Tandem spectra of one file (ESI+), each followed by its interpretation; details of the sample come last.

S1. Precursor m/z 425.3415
# Very strong [> 50 %]
177.1650, 189.1635 [C14H21+], 203.1423 [C14H19O+], 203.1772, 407.3291 [C29H43O+ (H2O lost)], 425.3422 [C29H45O2+ precursor]
# Strong [15–50 %]
119.0851 [C9H11+], 133.1012 [C10H13+], 135.1155, 145.1003 [C11H13+], 147.1174 [C11H15+], 159.1155, 173.1327 [C13H17+], 175.1488 [C13H19+], 187.1465, 191.1808, 207.1754, 231.1749 [C16H23O+], 325.2527 [C23H33O+], 337.2525 [C24H33O+ (C5H12O lost)], 408.3333, 423.3184
What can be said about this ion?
C29H45O2+; most likely C29H44O2 as [M+H]+. No structure assigned. tR 523 s.

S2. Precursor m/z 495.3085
# Very strong [> 50 %]
155.0099 [C3H8O5P+], 495.3100 [C24H48O8P+ precursor]
# Strong [15–50 %]
98.9845 [H4O4P+], 173.0206 [C3H10O6P+], 229.0468 [C6H14O7P+]
# Medium [4–15 %]
230.0513, 247.0578 [C6H16O8P+], 323.2954 [C21H39O2+], 493.2970
# Weak [≤ 4 %]
95.0847, 421.2735
What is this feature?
Probably LPG O-18:2, C24H47O8P, as [M+H]+. tR 523 s.

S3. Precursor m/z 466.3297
# Very strong [> 50 %]
466.3286 [C23H49NO6P+ precursor]
# Strong [15–50 %]
294.3156 [C20H40N+]
# Medium [4–15 %]
198.0503, 295.3183, 312.3287, 313.3262, 423.2923, 448.3138
# Weak [≤ 4 %]
98.9843 [H4O4P+], 142.0275, 149.0916, 155.0110 [C3H8O5P+], 205.0803, 211.1475 [C16H19+], 229.0507, 292.2980 [C20H38N+], 296.3288, 296.6956, 392.2934 [C20H43NO4P+ (C3H6O2 lost)], 423.3303, 459.3577, 464.3924
What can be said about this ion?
Ion formula C23H49NO6P+; adduct and structure open. This scan alone may not settle the call. tR 523 s.

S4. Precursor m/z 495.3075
# Very strong [> 50 %]
155.0104 [C3H8O5P+], 229.0463 [C6H14O7P+], 495.3080 [C24H48O8P+ precursor]
# Strong [15–50 %]
98.9843 [H4O4P+], 173.0197 [C3H10O6P+]
# Medium [4–15 %]
109.1003 [C8H13+], 247.0560, 421.2718 [C21H42O6P+ (C3H6O2 lost)]
# Weak [≤ 4 %]
83.0876, 95.0866, 156.0135
Identity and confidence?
C24H48O8P+; most likely C24H47O8P as [M+H]+. No structure assigned. Likely class: Glycerophospholipids. tR 525 s.

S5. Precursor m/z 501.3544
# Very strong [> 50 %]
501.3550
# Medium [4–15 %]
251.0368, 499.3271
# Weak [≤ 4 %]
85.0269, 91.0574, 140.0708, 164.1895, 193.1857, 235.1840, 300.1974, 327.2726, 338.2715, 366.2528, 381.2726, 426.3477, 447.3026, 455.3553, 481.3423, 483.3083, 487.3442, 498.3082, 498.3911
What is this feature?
Ion formula probably C29H50NaO5+. Another ion of the same compound would help confirm this. tR 525 s.

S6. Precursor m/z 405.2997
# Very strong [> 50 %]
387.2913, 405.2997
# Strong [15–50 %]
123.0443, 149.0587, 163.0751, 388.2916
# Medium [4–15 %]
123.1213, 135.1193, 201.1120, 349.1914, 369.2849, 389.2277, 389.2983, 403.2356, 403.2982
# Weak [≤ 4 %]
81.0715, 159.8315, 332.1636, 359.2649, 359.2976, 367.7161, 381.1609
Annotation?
C25H41O4+; most likely C25H40O4 as [M+H]+. No structure assigned. tR 526 s.

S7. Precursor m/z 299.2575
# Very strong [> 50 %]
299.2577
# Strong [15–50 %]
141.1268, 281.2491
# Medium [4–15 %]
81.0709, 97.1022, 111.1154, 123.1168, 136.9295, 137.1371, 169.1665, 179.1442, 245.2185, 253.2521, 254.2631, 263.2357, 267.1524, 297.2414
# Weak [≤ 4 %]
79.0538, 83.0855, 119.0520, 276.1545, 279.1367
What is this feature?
Ion formula C18H35O3+; adduct and structure open. tR 527 s.

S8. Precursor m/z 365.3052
# Very strong [> 50 %]
123.0444 [C7H7O2+], 347.2941 [C23H39O2+ (H2O lost)], 365.3059 [C23H41O3+ precursor]
# Strong [15–50 %]
363.2519
# Medium [4–15 %]
124.0459, 137.0579, 348.2949, 363.2987
# Weak [≤ 4 %]
97.0999
What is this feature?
C23H41O3+; most likely C23H40O3 as [M+H]+. No structure assigned. This scan alone may not settle the call. tR 527 s.
Ranked candidates for C23H40O3 [M+H]+: Isomahubannolide-23, C=C1OC(=O)C(=CCCCCCCCCCCCCCCCCC)C1O (4%); Hansfordiol A, CC(O)CCCCCCCCCCCCCCCc1cc(O)cc(O)c1 (3%); 5-[(2R)-2-hydroxyheptadecyl]benzene-1,3-diol, CCCCCCCCCCCCCCCC(O)Cc1cc(O)cc(O)c1 (3%); other (90%)

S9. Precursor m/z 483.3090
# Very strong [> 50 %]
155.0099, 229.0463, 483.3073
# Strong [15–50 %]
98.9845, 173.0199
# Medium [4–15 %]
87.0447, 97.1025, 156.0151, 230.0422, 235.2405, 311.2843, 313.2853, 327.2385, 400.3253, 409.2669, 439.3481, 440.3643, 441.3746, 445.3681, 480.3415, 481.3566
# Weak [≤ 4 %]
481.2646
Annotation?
Ion formula probably C30H43O5+. The call may need more than this one scan. Some main peaks are unassigned, so the spectrum may be mixed. tR 527 s.

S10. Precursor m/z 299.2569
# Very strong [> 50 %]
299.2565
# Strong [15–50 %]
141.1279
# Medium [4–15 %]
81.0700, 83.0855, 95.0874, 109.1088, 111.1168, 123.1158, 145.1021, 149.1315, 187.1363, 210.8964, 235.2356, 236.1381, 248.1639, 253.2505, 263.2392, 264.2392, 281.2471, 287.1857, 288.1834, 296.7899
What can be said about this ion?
Ion formula C18H35O3+; adduct and structure open. tR 528 s.

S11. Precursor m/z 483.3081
# Very strong [> 50 %]
155.0107 [C3H8O5P+], 483.3074 [C23H48O8P+ precursor]
# Strong [15–50 %]
98.9844 [H4O4P+], 173.0208 [C3H10O6P+], 229.0463 [C6H14O7P+]
# Medium [4–15 %]
83.0860 [C6H11+], 111.1197, 135.1161 [C10H15+], 230.0524, 311.2949 [C20H39O2+], 409.2751, 439.3565, 440.3636, 481.3348
# Weak [≤ 4 %]
95.0865, 161.1325, 441.3760
Best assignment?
Ion formula probably C23H48O8P+. Another ion of the same compound would help confirm this. tR 528 s.

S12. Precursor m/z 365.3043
# Very strong [> 50 %]
123.0435 [C7H7O2+], 347.2923 [C23H39O2+ (H2O lost)], 365.3040 [C23H41O3+ precursor]
# Strong [15–50 %]
348.2976, 363.2462
# Medium [4–15 %]
137.0585 [C8H9O2+], 215.1807, 319.2056, 347.2519, 349.3020, 363.2907, 363.3410
# Weak [≤ 4 %]
97.1065, 101.0964, 165.0917, 203.1138, 342.7109
Which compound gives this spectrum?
Ion formula probably C23H41O3+. This scan alone may not settle the call. tR 529 s.

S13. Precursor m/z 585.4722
# Very strong [> 50 %]
279.2321 [C18H31O2+], 297.2417 [C18H33O3+], 315.2505, 567.4618 [C34H63O6+ (H2O lost)]
# Strong [15–50 %]
253.2110, 261.2202 [C18H29O+], 271.2262 [C16H31O3+], 280.2354, 559.3345, 560.3347, 568.4653, 585.4702 [C34H65O7+ precursor]
# Medium [4–15 %]
81.0701 [C6H9+], 109.1000 [C8H13+], 121.1012 [C9H13+], 123.1159 [C9H15+], 147.1134, 235.2044 [C16H27O+], 298.2454, 316.2544, 549.4509 [C34H61O5+ (2 H2O lost)], 577.3380
What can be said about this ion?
Ion formula probably C34H65O7+. tR 530 s.

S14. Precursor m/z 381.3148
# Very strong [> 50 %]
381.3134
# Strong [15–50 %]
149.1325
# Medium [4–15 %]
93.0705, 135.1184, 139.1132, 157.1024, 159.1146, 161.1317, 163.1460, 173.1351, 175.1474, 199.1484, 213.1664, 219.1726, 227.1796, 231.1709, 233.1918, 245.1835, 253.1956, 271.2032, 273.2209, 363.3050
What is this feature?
Ion formula probably C27H41O+. tR 531 s.

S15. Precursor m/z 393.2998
# Very strong [> 50 %]
123.0438 [C7H7O2+], 375.2882 [C24H39O3+ (H2O lost)]
# Strong [15–50 %]
376.2911, 393.3003
# Medium [4–15 %]
124.0465, 163.0764, 347.2971, 348.2893
# Weak [≤ 4 %]
165.0963, 332.2954, 377.3000
Identity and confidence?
Ion formula C24H41O4+; adduct and structure open. This scan alone may not settle the call. tR 532 s.

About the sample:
Species: Mus musculus
Instrument: maXis
Preparation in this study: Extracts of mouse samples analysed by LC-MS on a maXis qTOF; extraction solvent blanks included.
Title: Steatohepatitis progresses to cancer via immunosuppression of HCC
Keywords: HCC, NAFLD, NASH
